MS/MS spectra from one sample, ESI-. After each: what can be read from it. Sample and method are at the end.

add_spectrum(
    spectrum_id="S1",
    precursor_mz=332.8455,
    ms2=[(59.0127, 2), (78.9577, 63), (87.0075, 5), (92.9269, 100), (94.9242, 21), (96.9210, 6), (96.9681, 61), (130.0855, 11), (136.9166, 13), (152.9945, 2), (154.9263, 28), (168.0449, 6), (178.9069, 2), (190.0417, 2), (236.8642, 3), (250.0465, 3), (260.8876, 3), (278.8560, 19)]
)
Likely inorganic or metal-containing ion.

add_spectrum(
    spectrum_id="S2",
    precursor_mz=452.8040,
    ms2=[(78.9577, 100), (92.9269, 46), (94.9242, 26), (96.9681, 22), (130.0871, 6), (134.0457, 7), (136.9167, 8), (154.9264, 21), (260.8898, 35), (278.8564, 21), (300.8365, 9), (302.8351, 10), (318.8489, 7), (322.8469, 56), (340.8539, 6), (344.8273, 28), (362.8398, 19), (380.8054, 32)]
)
Likely inorganic or metal-containing ion.

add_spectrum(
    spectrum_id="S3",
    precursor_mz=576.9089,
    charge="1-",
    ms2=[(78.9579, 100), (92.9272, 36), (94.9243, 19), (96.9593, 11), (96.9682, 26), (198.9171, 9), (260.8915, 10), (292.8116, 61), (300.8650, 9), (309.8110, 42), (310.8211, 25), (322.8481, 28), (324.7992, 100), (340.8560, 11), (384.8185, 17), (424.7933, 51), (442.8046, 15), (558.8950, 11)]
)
Likely inorganic or metal-containing ion.

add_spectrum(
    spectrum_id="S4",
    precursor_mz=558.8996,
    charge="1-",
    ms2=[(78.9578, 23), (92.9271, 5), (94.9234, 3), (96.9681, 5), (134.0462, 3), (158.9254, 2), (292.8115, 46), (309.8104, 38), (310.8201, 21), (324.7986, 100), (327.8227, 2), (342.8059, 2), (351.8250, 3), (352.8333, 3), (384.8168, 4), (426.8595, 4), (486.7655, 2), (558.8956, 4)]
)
Likely inorganic or metal-containing ion.

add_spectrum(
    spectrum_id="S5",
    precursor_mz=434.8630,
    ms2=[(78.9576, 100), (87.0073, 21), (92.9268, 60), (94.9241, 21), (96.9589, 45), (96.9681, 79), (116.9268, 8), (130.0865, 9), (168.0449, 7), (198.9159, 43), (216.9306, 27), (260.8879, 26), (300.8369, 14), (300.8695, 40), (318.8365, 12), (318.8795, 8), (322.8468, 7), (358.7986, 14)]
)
Likely inorganic or metal-containing ion.

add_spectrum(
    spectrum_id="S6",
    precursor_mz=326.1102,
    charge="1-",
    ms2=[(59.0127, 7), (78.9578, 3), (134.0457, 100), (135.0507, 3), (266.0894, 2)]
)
[M+CH3COO]- of C10H13N5O4, probably Adenosine, Nc1ncnc2c1ncn2C1OC(CO)C(O)C1O. Likely class: Purine nucleosides.
Structure candidates for C10H13N5O4 [M+CH3COO]-, most likely first: Adenosine, Nc1ncnc2c1ncn2C1OC(CO)C(O)C1O 0.72 | something else 0.28

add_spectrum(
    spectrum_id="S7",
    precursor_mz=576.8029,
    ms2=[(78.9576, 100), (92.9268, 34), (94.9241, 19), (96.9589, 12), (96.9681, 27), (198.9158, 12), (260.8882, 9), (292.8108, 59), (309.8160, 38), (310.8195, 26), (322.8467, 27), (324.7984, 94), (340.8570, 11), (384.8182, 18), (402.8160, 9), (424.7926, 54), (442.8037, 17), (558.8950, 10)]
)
Likely inorganic or metal-containing ion.

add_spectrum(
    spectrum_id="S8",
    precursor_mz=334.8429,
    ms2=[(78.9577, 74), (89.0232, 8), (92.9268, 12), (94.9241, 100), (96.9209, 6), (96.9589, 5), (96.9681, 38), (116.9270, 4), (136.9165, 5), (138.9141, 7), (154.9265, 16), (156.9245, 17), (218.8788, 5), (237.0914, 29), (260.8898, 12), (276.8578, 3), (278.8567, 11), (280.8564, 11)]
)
Likely inorganic or metal-containing ion.

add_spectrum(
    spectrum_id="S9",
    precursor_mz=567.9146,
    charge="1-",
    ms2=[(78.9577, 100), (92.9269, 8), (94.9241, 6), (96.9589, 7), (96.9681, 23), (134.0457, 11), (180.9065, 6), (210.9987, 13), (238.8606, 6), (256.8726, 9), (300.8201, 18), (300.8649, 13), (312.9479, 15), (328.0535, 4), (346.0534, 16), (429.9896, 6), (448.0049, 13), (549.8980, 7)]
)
Likely inorganic or metal-containing ion.

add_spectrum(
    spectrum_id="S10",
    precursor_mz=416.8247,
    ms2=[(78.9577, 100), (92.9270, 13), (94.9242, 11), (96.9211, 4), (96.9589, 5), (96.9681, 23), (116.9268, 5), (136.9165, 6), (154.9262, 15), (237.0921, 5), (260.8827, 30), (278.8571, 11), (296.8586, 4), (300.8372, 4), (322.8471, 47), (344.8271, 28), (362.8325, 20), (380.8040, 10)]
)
Likely inorganic or metal-containing ion.

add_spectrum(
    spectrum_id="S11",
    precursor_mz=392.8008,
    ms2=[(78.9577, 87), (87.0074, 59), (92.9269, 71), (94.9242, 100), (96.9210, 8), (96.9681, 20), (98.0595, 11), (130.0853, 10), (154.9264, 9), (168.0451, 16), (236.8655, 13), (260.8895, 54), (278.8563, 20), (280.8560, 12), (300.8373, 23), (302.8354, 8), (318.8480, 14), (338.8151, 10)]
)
Likely inorganic or metal-containing ion.

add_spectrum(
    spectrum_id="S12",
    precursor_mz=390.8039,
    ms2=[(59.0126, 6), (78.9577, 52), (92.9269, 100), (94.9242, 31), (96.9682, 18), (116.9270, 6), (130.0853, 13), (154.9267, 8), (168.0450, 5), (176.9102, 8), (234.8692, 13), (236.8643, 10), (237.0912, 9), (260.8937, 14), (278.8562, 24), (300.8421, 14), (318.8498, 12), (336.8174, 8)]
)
Likely inorganic or metal-containing ion.

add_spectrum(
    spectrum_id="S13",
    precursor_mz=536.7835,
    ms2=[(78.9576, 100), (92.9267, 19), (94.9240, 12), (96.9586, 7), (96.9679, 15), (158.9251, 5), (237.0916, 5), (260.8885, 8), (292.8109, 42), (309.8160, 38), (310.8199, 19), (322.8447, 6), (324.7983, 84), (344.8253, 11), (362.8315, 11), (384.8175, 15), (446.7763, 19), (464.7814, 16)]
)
Likely inorganic or metal-containing ion.

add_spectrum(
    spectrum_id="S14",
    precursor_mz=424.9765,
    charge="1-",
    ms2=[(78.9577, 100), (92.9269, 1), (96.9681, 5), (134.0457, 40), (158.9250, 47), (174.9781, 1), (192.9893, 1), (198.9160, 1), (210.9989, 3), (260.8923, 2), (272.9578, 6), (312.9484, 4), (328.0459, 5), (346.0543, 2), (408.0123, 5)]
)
[M+Na-2H]- of C9H14N2O12P2, probably Uridine 5'-diphosphate, O=c1ccn(C2OC(COP(=O)(O)OP(=O)(O)O)C(O)C2O)c(=O)[nH]1. Likely class: Pyrimidine nucleotides. This ion alone may not settle the call.

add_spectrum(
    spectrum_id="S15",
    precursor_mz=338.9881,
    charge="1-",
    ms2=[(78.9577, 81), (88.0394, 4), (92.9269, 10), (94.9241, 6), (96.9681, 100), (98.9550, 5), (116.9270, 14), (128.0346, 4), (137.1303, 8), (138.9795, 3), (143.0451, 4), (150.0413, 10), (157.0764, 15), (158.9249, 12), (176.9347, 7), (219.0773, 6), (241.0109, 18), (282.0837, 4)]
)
Ion C6H13O12P2-, likely [M-H]- of C6H14O12P2; structure open. Likely class: Organooxygen compounds. This scan alone may not settle the call.
Structure candidates for C6H14O12P2 [M-H]-, most likely first: Fructose 2,6-bisphosphate, O=P(O)(O)OCC1OC(CO)(OP(=O)(O)O)C(O)C1O 0.28 | O=P(O)(O)OC1C(O)OC(CO)C(O)C1OP(=O)(O)O 0.14 | 1,6-di-O-phosphono-fructose, O=C(COP(=O)(O)O)C(O)C(O)C(O)COP(=O)(O)O 0.08 | Fosfructose, O=P(O)(O)OCC1OC(O)(COP(=O)(O)O)C(O)C1O 0.06 | Glucose-1,6-diphosphate, O=P(O)(O)OCC1OC(OP(=O)(O)O)C(O)C(O)C1O 0.05 | something else 0.39

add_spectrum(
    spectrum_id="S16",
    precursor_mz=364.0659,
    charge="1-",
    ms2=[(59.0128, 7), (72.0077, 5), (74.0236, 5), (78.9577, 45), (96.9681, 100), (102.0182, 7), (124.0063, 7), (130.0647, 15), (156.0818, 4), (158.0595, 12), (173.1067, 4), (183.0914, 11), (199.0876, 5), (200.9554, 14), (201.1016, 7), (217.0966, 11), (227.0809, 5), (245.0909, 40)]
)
Ion C10H15N5O8P-, likely [M-H]- of C10H16N5O8P; structure open.

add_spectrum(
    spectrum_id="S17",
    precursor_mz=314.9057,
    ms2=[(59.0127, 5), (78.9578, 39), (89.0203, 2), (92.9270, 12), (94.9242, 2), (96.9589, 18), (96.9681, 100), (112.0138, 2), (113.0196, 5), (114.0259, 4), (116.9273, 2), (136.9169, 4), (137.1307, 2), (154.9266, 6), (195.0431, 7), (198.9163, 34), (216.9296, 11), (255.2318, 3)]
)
Likely inorganic or metal-containing ion.

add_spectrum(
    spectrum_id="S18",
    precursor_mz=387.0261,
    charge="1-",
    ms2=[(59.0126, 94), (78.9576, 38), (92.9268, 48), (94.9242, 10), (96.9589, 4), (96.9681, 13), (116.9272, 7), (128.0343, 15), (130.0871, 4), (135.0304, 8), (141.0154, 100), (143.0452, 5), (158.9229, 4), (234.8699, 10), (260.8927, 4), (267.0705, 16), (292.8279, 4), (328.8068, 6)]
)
Reads as salt cluster ion (C10H15O10Na4-).

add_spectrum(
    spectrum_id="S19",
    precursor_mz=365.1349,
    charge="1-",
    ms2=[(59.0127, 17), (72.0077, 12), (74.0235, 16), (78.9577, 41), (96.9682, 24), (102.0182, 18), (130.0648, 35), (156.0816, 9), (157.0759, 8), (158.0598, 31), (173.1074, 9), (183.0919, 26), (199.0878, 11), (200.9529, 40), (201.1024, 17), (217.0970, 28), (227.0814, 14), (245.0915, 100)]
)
Tentatively Tryptophan 2-C-mannoside, NC(Cc1c(C2OC(CO)C(O)C(O)C2O)[nH]c2ccccc12)C(=O)O or a related isomer (C17H22N2O7, [M-H]-).
Structure candidates for C17H22N2O7 [M-H]-, most likely first: Tryptophan 2-C-mannoside, NC(Cc1c(C2OC(CO)C(O)C(O)C2O)[nH]c2ccccc12)C(=O)O 0.37 | O=C(O)C1Cc2c([nH]c3ccccc23)C(C(O)C(O)C(O)C(O)CO)N1 0.13 | something else 0.50

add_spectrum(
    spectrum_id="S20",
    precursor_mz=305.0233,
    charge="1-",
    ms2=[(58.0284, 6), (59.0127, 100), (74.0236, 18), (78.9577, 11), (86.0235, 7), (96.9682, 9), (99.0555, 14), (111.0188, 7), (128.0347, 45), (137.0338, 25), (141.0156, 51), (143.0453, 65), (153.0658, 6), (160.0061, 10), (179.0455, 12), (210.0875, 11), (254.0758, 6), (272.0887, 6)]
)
Fragments with one fitting formula: 111.0188 C4H3N2O2-, 99.0555 C4H7N2O-, 86.0235 C3H4NO2-, 74.0236 C2H4NO2-, 59.0127 C2H3O2-. Often a marker: 74.0236 (glycinate); isomers are possible.

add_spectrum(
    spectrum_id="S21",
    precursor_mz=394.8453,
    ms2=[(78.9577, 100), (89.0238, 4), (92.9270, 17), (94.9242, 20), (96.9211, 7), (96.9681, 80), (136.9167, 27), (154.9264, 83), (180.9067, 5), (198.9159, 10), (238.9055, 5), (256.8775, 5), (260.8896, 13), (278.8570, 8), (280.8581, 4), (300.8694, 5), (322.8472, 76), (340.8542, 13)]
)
Likely inorganic or metal-containing ion.

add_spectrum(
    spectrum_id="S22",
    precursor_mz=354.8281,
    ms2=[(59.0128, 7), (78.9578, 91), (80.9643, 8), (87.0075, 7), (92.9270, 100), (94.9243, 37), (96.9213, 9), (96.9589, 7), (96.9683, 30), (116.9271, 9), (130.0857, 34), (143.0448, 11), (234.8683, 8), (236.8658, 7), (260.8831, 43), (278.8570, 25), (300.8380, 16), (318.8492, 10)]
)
Likely inorganic or metal-containing ion.

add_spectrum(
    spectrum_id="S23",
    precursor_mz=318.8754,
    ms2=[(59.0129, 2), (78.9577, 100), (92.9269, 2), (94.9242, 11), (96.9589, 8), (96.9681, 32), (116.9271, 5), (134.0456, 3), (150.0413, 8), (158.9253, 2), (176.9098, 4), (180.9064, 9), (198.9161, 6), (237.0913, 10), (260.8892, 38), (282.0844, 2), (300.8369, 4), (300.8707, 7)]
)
Likely inorganic or metal-containing ion.

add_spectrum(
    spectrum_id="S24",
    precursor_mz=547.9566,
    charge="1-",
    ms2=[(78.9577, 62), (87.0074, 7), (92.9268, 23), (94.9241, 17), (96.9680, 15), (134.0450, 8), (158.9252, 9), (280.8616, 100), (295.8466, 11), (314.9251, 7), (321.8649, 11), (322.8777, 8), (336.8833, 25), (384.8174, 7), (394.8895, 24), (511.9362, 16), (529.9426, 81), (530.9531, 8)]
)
Likely inorganic or metal-containing ion.

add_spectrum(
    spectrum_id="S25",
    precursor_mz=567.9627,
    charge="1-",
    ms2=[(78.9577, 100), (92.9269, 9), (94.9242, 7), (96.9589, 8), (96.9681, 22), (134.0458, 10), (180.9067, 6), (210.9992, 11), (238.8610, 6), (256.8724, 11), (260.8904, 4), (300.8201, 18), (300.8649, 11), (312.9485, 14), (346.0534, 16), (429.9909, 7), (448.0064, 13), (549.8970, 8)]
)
Likely inorganic or metal-containing ion.

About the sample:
Organism listed for the study: Rattus norvegicus
Instrument: Thermo Q Exactive HF-X Orbitrap
Preparation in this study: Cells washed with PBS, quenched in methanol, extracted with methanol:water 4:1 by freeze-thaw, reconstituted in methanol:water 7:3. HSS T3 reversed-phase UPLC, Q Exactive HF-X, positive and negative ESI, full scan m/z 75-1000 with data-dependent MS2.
Sample metadata: method: negative ion mode, reversed phase HSS T3; chromatography: Reversed phase; ACQUITY UPLC HSS T3 (100 x 2.1mm,1.8um); material: Rat H9C2 cell line
Study: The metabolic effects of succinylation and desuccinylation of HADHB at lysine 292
